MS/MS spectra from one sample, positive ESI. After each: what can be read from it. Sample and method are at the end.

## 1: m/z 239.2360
m/z 95.083, intensity 999, id C7H11+ (C9H20O lost); m/z 96.087, intensity 80; m/z 97.098, intensity 42; m/z 99.124, intensity 45; m/z 100.955, intensity 35; m/z 107.049, intensity 48; m/z 109.100, intensity 258, id C8H13+ (C8H18O lost); m/z 115.979, intensity 35; m/z 116.970, intensity 109; m/z 117.958, intensity 73; m/z 118.966, intensity 107; m/z 120.960, intensity 42; m/z 128.960, intensity 117; m/z 129.964, intensity 37; m/z 132.967, intensity 39; m/z 135.966, intensity 106; m/z 137.961, intensity 101; m/z 147.952, intensity 39; m/z 148.972, intensity 47; m/z 150.975, intensity 37; m/z 157.967, intensity 41; m/z 159.984, intensity 43; m/z 160.977, intensity 44; m/z 166.983, intensity 42; m/z 176.980, intensity 70; m/z 190.000, intensity 71; m/z 201.186, intensity 48; m/z 222.145, intensity 36
-> Best ion formula, uncertain: C16H31O+. Retention 12.6 min.
Ranked candidates for C16H30O [M+H]+: 0.47 Muscone, CC1CCCCCCCCCCCCC(=O)C1; 0.53 not listed

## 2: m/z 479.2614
m/z 97.063, intensity 46; m/z 98.066, intensity 14; m/z 115.074, intensity 18, id C6H11O2+; m/z 116.077, intensity 8; m/z 133.085, intensity 5; m/z 137.056, intensity 17, id C6H10NaO2+; m/z 212.136, intensity 6; m/z 251.125, intensity 218; m/z 252.128, intensity 23; m/z 269.136, intensity 7; m/z 365.194, intensity 250; m/z 366.196, intensity 42; m/z 367.201, intensity 9; m/z 479.261, intensity 999, id C24H40NaO8+ (precursor)
-> Best ion formula, uncertain: C24H40NaO8+. Another ion of the same compound would help confirm this. Retention 12.1 min.

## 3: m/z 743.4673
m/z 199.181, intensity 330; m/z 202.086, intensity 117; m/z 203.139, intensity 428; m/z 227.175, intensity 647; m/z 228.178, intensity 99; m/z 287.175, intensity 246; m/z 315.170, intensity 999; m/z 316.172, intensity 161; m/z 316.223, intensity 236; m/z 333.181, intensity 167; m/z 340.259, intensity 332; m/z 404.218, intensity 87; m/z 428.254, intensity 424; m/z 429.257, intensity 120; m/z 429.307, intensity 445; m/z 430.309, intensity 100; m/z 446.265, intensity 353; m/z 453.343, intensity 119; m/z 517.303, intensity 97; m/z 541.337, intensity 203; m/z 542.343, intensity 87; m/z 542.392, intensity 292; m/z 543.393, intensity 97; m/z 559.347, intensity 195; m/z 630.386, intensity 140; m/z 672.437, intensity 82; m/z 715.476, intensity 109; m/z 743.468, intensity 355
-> Mass differences fit CO to 715.476. Retention 11.1 min.

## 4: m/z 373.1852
m/z 97.063, intensity 999, id C6H9O+; m/z 98.096, intensity 57; m/z 105.051, intensity 93; m/z 105.068, intensity 79, id C8H9+; m/z 115.073, intensity 136, id C6H11O2+; m/z 116.075, intensity 57; m/z 120.081, intensity 54; m/z 124.074, intensity 54; m/z 131.072, intensity 105; m/z 147.115, intensity 52, id C11H15+; m/z 155.067, intensity 228; m/z 169.118, intensity 50; m/z 173.084, intensity 74; m/z 183.100, intensity 54, id C10H15O3+ (C8H14O5 lost); m/z 185.081, intensity 100, id C9H13O4+ (C9H16O4 lost); m/z 194.019, intensity 53; m/z 209.188, intensity 61, id C14H25O+ (C4H4O7 lost); m/z 238.217, intensity 57; m/z 254.097, intensity 66; m/z 292.191, intensity 143; m/z 293.195, intensity 47; m/z 296.293, intensity 48; m/z 301.263, intensity 47; m/z 333.201, intensity 47; m/z 334.729, intensity 60; m/z 341.275, intensity 46; m/z 369.228, intensity 45; m/z 369.759, intensity 50
-> C18H29O8+; most likely C18H28O8 as [M+H]+. No structure assigned. Another ion of the same compound would help confirm this. Retention 8.7 min.

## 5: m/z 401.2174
m/z 97.063, intensity 999, id C6H9O+; m/z 97.100, intensity 614, id C7H13+; m/z 97.965, intensity 146; m/z 99.091, intensity 103; m/z 115.074, intensity 841, id C6H11O2+; m/z 121.108, intensity 105; m/z 125.095, intensity 354, id C8H13O+; m/z 133.049, intensity 105, id C5H9O4+; m/z 133.084, intensity 108, id C6H13O3+; m/z 140.117, intensity 100; m/z 141.961, intensity 196; m/z 143.103, intensity 131; m/z 149.128, intensity 103; m/z 151.098, intensity 117; m/z 151.113, intensity 112; m/z 155.068, intensity 461, id C8H11O3+; m/z 161.011, intensity 136; m/z 172.986, intensity 131; m/z 183.103, intensity 151; m/z 201.110, intensity 153, id C10H17O4+; m/z 211.132, intensity 146, id C12H19O3+ (C8H14O5 lost); m/z 213.075, intensity 177, id C10H13O5+ (C10H20O3 lost); m/z 219.087, intensity 105; m/z 269.209, intensity 103, id C16H29O3+ (C4H4O5 lost); m/z 293.163, intensity 143; m/z 318.240, intensity 115; m/z 399.223, intensity 151; m/z 399.314, intensity 268
-> Best ion formula, uncertain: C20H33O8+. Another ion of the same compound would help confirm this. Retention 10.0 min.

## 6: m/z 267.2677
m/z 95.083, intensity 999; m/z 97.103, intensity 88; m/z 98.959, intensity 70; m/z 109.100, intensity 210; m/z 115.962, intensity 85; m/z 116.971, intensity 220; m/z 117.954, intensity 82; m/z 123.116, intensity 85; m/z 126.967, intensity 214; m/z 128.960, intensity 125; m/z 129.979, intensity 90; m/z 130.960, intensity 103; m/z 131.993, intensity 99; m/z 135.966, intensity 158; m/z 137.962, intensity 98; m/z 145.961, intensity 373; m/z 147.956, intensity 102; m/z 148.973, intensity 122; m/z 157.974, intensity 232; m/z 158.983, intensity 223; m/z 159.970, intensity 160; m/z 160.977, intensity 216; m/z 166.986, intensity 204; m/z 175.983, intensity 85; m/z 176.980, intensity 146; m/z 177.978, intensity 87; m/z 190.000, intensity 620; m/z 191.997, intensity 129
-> Best ion formula, uncertain: C18H35O+. A better scan would help confirm this. Much of the strong signal is not assigned to this ion. Retention 13.6 min.

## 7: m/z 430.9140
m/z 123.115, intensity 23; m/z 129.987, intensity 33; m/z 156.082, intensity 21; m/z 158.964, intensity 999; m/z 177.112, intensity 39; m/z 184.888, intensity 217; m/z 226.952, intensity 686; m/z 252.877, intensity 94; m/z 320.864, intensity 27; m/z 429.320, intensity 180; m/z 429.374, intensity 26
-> Reads as inorganic or metal-containing ion. Retention 14.6 min.

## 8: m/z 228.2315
m/z 96.958, intensity 20; m/z 97.062, intensity 17; m/z 97.936, intensity 26; m/z 97.966, intensity 49; m/z 102.089, intensity 195, id C5H12NO+ (C9H18 lost); m/z 115.085, intensity 23; m/z 115.966, intensity 18; m/z 116.105, intensity 118, id C6H14NO+ (C8H16 lost); m/z 116.950, intensity 24; m/z 118.945, intensity 17; m/z 121.066, intensity 24; m/z 121.967, intensity 17; m/z 123.964, intensity 18; m/z 124.966, intensity 19; m/z 128.962, intensity 23; m/z 130.124, intensity 21; m/z 141.102, intensity 25; m/z 141.932, intensity 25; m/z 144.136, intensity 38, id C8H18NO+ (C6H12 lost); m/z 145.932, intensity 18; m/z 154.158, intensity 17, id C10H20N+ (C4H10O lost); m/z 158.153, intensity 33, id C9H20NO+ (C5H10 lost); m/z 170.193, intensity 17; m/z 173.019, intensity 17; m/z 181.097, intensity 44; m/z 184.106, intensity 17; m/z 191.974, intensity 22; m/z 228.231, intensity 999, id C14H30NO+ (precursor)
-> C14H30NO+; most likely C14H29NO as [M+H]+. No structure assigned. Retention 10.9 min.
Ranked candidates for C14H29NO [M+H]+: 0.40 NN-Dimethyllauramide, CCCCCCCCCCCC(=O)N(C)C; 0.05 Tetradecanamide, CCCCCCCCCCCCCC(N)=O; 0.55 not listed

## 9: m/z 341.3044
m/z 95.083, intensity 535; m/z 97.065, intensity 30, id C6H9O+; m/z 97.099, intensity 200, id C7H13+; m/z 99.115, intensity 73, id C7H15+; m/z 103.073, intensity 58, id C5H11O2+; m/z 109.099, intensity 198, id C8H13+; m/z 111.079, intensity 39, id C7H11O+; m/z 111.115, intensity 74, id C8H15+; m/z 113.130, intensity 55, id C8H17+; m/z 117.088, intensity 21; m/z 123.115, intensity 62, id C9H15+; m/z 124.120, intensity 28; m/z 125.096, intensity 28, id C8H13O+; m/z 127.147, intensity 29, id C9H19+; m/z 137.131, intensity 53, id C10H17+; m/z 139.108, intensity 30; m/z 141.165, intensity 23; m/z 149.128, intensity 27; m/z 163.150, intensity 20; m/z 173.153, intensity 23, id C10H21O2+ (C11H20O lost); m/z 181.159, intensity 20; m/z 209.161, intensity 21; m/z 249.250, intensity 29; m/z 267.270, intensity 55; m/z 285.279, intensity 152, id C18H37O2+ (C3H4O lost); m/z 286.286, intensity 24; m/z 303.282, intensity 21; m/z 341.305, intensity 999, id C21H41O3+ (precursor)
-> Ion formula C21H41O3+; adduct and structure open. Class: Glycerolipids. Retention 13.5 min.

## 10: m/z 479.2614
m/z 97.063, intensity 41; m/z 98.066, intensity 13; m/z 115.073, intensity 32, id C6H11O2+; m/z 116.077, intensity 6; m/z 133.085, intensity 7; m/z 137.056, intensity 21, id C6H10NaO2+; m/z 251.125, intensity 227; m/z 252.128, intensity 21; m/z 253.132, intensity 9; m/z 283.176, intensity 8; m/z 365.193, intensity 288; m/z 366.195, intensity 43; m/z 367.200, intensity 9; m/z 479.261, intensity 999, id C24H40NaO8+ (precursor)
-> Best ion formula, uncertain: C24H40NaO8+. Another ion of the same compound would help confirm this. Retention 12.1 min.

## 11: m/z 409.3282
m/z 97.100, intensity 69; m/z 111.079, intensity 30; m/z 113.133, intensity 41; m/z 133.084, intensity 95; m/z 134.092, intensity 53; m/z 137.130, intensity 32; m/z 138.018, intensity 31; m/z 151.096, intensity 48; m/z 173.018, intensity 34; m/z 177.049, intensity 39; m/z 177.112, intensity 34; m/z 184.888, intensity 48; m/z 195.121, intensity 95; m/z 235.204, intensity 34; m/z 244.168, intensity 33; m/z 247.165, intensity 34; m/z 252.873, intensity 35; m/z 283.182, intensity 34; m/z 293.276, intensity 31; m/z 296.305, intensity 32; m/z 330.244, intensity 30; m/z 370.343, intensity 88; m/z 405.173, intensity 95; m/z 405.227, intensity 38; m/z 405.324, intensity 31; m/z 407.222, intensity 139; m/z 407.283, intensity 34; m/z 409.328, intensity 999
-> Best ion formula, uncertain: C23H46NaO4+. Another ion of the same compound would help confirm this. Retention 14.5 min.

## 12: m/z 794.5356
m/z 182.117, intensity 145, id C10H16NO2+; m/z 185.128, intensity 258, id C9H17N2O2+; m/z 199.180, intensity 280, id C11H23N2O+; m/z 203.139, intensity 471, id C9H19N2O3+; m/z 225.160, intensity 124; m/z 227.175, intensity 826, id C12H23N2O2+; m/z 228.178, intensity 110; m/z 253.154, intensity 999; m/z 271.165, intensity 138; m/z 298.212, intensity 531; m/z 316.222, intensity 409; m/z 340.260, intensity 322; m/z 366.238, intensity 858; m/z 367.241, intensity 188; m/z 384.249, intensity 408; m/z 387.259, intensity 131; m/z 411.297, intensity 323; m/z 429.306, intensity 189; m/z 453.340, intensity 135; m/z 479.322, intensity 523; m/z 480.324, intensity 140; m/z 497.334, intensity 245; m/z 524.380, intensity 222; m/z 542.392, intensity 237; m/z 592.407, intensity 204; m/z 613.429, intensity 172; m/z 681.453, intensity 213; m/z 794.539, intensity 627, id C40H72N7O9+ (precursor)
-> Likely Taxlllaid C, CC(C)CCC(=O)NC1C(=O)NC(C)C(=O)NC(CC(C)C)C(=O)NC(CC(C)C)C(=O)NC(CC(C)C)C(=O)NC(CC(C)C)C(=O)NC(C)C(=O)OC1C or a close isomer (C40H71N7O9, [M+H]+). Retention 10.1 min.
Ranked candidates for C40H71N7O9 [M+H]+: 0.24 Taxlllaid C, CC(C)CCC(=O)NC1C(=O)NC(C)C(=O)NC(CC(C)C)C(=O)NC(CC(C)C)C(=O)NC(CC(C)C)C(=O)NC(CC(C)C)C(=O)NC(C)C(=O)OC1C; 0.04 CCC(C)CC(=O)NC1C(=O)NC(C)C(=O)NC(CC(C)C)C(=O)NC(CC(C)C)C(=O)NC(CC(C)C)C(=O)NC(CC(C)C)C(=O)NC(C)C(=O)OC1C; 0.72 not listed

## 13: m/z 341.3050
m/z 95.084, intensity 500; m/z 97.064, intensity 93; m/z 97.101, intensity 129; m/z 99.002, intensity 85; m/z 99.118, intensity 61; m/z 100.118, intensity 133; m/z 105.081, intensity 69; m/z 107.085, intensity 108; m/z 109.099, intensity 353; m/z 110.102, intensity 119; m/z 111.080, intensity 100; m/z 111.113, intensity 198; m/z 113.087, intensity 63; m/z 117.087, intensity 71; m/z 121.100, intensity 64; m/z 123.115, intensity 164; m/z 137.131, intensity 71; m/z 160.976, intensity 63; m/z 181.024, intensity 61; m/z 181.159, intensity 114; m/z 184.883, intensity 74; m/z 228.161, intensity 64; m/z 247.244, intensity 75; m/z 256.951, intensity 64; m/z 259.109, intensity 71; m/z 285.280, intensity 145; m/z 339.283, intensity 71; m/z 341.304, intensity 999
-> Best ion formula, uncertain: C21H41O3+. Retention 13.4 min.

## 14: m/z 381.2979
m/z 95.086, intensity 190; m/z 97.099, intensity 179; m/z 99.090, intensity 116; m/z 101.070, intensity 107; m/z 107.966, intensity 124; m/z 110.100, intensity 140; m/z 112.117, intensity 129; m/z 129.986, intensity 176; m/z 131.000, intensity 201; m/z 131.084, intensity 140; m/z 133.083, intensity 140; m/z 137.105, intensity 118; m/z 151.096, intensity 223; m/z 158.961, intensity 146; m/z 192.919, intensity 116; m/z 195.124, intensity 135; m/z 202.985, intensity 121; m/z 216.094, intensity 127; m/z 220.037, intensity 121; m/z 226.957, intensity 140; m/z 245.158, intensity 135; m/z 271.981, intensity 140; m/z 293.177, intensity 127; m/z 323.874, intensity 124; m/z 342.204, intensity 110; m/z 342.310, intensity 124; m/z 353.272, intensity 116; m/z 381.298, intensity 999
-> Best ion formula, uncertain: C21H42NaO4+. Another ion of the same compound would help confirm this. Much of the strong signal is not assigned to this ion. Retention 13.4 min.

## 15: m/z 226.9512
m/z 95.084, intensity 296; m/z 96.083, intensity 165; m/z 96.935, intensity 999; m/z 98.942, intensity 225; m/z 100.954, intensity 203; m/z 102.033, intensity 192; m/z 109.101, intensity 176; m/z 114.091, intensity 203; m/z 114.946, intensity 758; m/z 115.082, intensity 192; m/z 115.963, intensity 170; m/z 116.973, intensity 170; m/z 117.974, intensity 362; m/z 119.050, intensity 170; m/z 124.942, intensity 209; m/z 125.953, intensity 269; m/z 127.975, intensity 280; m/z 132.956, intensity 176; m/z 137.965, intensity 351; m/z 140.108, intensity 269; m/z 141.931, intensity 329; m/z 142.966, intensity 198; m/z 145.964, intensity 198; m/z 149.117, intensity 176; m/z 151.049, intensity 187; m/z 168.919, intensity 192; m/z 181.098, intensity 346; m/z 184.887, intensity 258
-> No annotation. Retention 14.3 min.

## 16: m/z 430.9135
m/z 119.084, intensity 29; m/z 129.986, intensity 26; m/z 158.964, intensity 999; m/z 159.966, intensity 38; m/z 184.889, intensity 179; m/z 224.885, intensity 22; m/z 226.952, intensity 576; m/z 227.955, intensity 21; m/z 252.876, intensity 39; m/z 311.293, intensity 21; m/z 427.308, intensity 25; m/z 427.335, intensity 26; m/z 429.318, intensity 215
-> Reads as inorganic or metal-containing ion. Retention 15.0 min.

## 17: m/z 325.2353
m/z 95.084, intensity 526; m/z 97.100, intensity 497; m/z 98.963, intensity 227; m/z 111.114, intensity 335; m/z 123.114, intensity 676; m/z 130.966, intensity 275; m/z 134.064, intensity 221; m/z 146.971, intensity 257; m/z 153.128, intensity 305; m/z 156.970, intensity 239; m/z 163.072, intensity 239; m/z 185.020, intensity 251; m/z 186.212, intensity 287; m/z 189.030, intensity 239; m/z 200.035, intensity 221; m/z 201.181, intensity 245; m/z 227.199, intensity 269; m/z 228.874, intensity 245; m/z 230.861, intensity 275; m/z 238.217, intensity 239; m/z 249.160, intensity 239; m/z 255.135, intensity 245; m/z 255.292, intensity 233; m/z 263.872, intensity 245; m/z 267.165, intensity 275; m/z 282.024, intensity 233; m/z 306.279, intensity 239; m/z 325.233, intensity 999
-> Best ion formula, uncertain: C19H33O4+. The call may need more than this one scan. Much of the strong signal is not assigned to this ion. Retention 11.4 min.

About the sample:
Sample origin: Xenorhabdus
MS platform: impact
Preparation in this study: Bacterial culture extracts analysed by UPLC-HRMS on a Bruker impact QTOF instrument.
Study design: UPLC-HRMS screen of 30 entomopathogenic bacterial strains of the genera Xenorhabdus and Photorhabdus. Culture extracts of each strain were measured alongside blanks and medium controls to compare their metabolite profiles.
Study: Xenorhabdus Photorhabdus GoetheUni
Keywords: Xenorhabdus, Photorhabus
